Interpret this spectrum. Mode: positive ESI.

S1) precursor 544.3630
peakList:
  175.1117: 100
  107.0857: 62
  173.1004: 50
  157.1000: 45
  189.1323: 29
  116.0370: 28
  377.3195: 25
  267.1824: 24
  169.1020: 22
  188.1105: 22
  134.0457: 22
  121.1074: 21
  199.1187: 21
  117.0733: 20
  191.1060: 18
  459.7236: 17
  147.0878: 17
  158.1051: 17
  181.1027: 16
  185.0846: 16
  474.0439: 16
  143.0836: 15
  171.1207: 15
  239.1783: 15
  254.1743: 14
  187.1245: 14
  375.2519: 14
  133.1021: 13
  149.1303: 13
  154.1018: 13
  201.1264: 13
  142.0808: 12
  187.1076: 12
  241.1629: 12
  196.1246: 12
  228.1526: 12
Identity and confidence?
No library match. No confident formula. Low-mass fragments fit 169.1020 C13H13+, 133.1021 C10H13+, 107.0857 C8H11+. Eluted at 6.7 min.

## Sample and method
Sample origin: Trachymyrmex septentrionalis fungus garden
Mass spectrometer: maXis
Latitude and longitude as deposited: 34.68 N, 78.60 W
Extract: dichloromethane-methanol 2:1
Method: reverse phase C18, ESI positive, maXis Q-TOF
Material: fungus garden
Title: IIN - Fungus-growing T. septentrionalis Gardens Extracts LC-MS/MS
